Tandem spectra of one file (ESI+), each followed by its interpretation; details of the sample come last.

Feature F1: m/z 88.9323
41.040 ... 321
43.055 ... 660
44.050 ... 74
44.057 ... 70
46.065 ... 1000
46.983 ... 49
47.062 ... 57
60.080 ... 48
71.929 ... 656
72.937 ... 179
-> Likely iron adduct ion: FeHO2+. Eluted at 16.7 min.

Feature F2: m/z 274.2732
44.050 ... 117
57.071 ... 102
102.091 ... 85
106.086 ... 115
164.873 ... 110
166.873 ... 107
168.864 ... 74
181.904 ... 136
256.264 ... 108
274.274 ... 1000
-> Ion formula probably C16H36NO2+. Eluted at 17.7 min.

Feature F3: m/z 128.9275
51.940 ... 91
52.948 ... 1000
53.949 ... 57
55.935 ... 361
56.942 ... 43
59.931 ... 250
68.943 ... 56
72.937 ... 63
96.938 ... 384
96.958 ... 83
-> Reads as inorganic or metal-containing ion. Eluted at 17.7 min.

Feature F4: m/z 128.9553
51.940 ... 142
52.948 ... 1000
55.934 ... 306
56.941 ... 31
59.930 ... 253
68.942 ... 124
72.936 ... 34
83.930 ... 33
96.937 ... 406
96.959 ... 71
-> Reads as inorganic or metal-containing ion. Eluted at 17.1 min.

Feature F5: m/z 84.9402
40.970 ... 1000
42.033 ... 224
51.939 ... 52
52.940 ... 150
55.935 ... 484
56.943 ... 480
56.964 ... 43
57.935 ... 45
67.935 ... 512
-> Reads as inorganic or metal-containing ion. Eluted at 16.6 min.

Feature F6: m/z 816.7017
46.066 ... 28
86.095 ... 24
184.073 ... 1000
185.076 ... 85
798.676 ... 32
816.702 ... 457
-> Likely the lipid SM 42:1;O2 (C47H95N2O6P, [M+H]+). The selected precursor is its M+1 isotope peak. Eluted at 17.4 min.

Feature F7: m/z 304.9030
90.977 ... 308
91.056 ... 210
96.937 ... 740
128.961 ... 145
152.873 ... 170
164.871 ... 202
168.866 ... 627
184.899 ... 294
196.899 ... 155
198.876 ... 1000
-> Reads as inorganic or metal-containing ion. Eluted at 17.8 min.

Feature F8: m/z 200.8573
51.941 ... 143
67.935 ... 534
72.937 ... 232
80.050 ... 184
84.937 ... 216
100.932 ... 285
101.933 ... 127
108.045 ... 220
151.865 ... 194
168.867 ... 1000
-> Reads as inorganic or metal-containing ion. Eluted at 17.2 min.

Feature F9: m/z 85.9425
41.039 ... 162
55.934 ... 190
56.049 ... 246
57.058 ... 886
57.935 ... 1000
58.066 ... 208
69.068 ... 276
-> Unknown. Eluted at 17.9 min.

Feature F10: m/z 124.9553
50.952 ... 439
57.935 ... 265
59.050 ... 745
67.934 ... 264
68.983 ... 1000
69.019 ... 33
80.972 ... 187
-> Reads as inorganic or metal-containing ion. Eluted at 18.1 min.

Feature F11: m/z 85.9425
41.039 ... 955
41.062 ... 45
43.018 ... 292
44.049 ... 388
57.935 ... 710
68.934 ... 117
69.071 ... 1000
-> No confident match or formula. Eluted at 17.2 min.

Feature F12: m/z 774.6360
184.073 ... 1000 C5H15NO4P+
774.635 ... 795 precursor
-> C44H89NO7P+; most likely C44H88NO7P as [M+H]+. No structure assigned. Eluted at 16.0 min.

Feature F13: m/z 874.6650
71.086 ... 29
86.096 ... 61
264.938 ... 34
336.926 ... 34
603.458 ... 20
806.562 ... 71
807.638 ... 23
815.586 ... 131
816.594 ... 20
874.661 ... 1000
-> Ion formula probably C50H94NNaO7P+. Eluted at 17.9 min.

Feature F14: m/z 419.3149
43.054 ... 72 C3H7+
57.070 ... 584 C4H9+
71.085 ... 666 C5H11+
72.087 ... 63
85.101 ... 169 C6H13+
149.023 ... 1000 C8H5O3+
150.023 ... 91
305.170 ... 64
324.811 ... 43
325.835 ... 49
-> C26H43O4+; most likely C26H42O4 as [M+H]+. No structure assigned. Eluted at 18.2 min.
Candidates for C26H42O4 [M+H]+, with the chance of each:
  0.30 Diisononyl phthalate, CC(C)CCCCCCOC(=O)c1ccccc1C(=O)OCCCCCCC(C)C
  0.05 Bis(3,5,5-trimethylhexyl) phthalate, CC(CCOC(=O)c1ccccc1C(=O)OCCC(C)CC(C)(C)C)CC(C)(C)C
  0.03 bis(2,4-dimethylheptyl) benzene-1,2-dicarboxylate, CCCC(C)CC(C)COC(=O)c1ccccc1C(=O)OCC(C)CC(C)CCC
  0.62 none of these

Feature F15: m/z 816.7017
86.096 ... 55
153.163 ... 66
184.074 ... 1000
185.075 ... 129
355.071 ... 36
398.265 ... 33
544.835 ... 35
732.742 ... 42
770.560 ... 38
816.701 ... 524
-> [M+H]+ of SM 42:1;O2, C47H95N2O6P. The selected precursor is its M+1 isotope peak. Eluted at 18.0 min.

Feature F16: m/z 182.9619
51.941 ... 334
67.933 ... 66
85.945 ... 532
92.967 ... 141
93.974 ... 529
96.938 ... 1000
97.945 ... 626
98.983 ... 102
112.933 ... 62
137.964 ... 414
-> Reads as inorganic or metal-containing ion. Eluted at 16.4 min.

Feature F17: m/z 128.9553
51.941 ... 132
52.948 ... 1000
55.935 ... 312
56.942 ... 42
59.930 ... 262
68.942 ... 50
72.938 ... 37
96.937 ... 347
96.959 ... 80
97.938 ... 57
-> Reads as inorganic or metal-containing ion. Eluted at 17.6 min.

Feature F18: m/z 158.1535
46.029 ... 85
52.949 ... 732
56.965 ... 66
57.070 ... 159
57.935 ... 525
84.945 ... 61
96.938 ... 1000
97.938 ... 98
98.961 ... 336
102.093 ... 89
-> Ion formula probably C9H20NO+. The call may need more than this one scan. Some main peaks are unassigned, so the spectrum may be mixed. Eluted at 17.5 min.

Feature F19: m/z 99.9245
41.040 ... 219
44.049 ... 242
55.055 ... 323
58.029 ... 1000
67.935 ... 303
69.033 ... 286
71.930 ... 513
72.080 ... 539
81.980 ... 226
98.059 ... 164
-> Mass differences fit CO to 71.930. Eluted at 15.9 min.

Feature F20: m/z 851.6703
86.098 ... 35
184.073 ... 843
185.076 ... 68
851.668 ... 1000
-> Likely the lipid PC O-42:5 (C50H92NO7P, [M+H]+). The selected precursor is its M+1 isotope peak. Eluted at 16.5 min.

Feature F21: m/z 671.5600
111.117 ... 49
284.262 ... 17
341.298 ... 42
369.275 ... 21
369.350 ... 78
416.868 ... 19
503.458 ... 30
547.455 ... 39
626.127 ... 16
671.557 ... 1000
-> Ion formula probably C43H75O5+. This scan alone may not settle the call. Eluted at 17.5 min.

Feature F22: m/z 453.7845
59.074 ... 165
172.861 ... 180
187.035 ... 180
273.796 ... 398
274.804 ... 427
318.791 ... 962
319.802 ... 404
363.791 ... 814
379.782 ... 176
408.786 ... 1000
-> Reads as inorganic or metal-containing ion. Eluted at 16.4 min.

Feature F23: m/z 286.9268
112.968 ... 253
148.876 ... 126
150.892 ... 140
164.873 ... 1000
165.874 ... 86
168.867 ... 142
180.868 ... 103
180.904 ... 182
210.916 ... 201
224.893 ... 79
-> Reads as inorganic or metal-containing ion. Eluted at 17.4 min.

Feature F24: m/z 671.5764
161.133 ... 60 C12H17+
163.151 ... 58
179.178 ... 52 C13H23+
245.223 ... 55
259.243 ... 52
303.231 ... 130 C20H31O2+
369.352 ... 1000 C27H45+
370.353 ... 173
470.269 ... 65
671.572 ... 173 precursor
-> Likely the lipid CE 20:5 (C47H74O2, [M+H]+). Eluted at 17.3 min.

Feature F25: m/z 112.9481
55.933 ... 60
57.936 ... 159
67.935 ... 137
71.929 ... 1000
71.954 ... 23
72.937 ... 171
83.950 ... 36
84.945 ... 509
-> Reads as inorganic or metal-containing ion. Eluted at 17.5 min.

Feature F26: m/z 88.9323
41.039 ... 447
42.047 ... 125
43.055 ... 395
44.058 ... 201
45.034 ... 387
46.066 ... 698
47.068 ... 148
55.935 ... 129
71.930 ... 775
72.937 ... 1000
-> Likely iron adduct ion: FeHO2+. Eluted at 16.1 min.

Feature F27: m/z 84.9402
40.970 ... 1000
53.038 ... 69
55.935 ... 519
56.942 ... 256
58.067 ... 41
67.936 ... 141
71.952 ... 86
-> Reads as inorganic or metal-containing ion. Eluted at 18.1 min.

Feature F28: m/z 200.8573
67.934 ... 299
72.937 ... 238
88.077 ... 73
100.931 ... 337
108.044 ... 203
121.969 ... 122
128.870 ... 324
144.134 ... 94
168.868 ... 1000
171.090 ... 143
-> Reads as inorganic or metal-containing ion. Eluted at 17.9 min.

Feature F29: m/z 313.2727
43.056 ... 177
57.033 ... 317 C3H5O+
57.070 ... 1000 C4H9+
71.086 ... 735 C5H11+
81.071 ... 112 C6H9+
83.086 ... 156 C6H11+
85.102 ... 494 C6H13+
91.055 ... 157 C7H7+
95.085 ... 221 C7H11+
313.274 ... 433 precursor
-> Tentatively the lipid MG 16:0 (C19H38O4, [M+H-H2O]+). Eluted at 15.7 min.

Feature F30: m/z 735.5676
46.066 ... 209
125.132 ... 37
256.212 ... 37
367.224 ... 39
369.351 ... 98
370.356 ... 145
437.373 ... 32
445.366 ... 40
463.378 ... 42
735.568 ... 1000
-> Small ions: 125.132 C9H17+, 46.066 C2H8N+. Eluted at 16.8 min.

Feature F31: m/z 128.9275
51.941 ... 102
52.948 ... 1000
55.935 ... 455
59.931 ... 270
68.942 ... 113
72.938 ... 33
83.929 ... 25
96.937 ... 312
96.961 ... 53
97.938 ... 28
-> Reads as inorganic or metal-containing ion. Eluted at 17.2 min.

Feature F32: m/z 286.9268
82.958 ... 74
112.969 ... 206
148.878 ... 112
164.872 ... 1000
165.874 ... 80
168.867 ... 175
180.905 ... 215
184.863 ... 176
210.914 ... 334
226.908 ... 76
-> Reads as inorganic or metal-containing ion. Eluted at 16.7 min.

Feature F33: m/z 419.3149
57.070 ... 571 C4H9+
64.978 ... 115
71.086 ... 420
85.102 ... 449
90.977 ... 109
104.105 ... 67
149.023 ... 1000 C8H5O3+
248.176 ... 53
324.844 ... 56
374.130 ... 93
-> Ion formula probably C26H43O4+. The call may need more than this one scan. Eluted at 17.7 min.

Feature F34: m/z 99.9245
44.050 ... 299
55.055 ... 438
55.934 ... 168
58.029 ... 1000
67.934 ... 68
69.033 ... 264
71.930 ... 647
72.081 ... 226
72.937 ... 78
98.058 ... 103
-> Mass differences fit CO to 71.930, CO2 to 55.934. Eluted at 16.4 min.

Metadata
Sample origin: Homo sapiens
Acquired on: 6545 Q-TOF LC/MS
Study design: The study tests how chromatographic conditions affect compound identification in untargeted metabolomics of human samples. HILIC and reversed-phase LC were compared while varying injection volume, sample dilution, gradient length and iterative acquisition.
Dose: 5 uL injection
Method: reversed-phase LC
Study: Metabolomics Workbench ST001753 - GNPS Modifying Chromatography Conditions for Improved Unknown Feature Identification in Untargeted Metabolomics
Keywords: GNPS
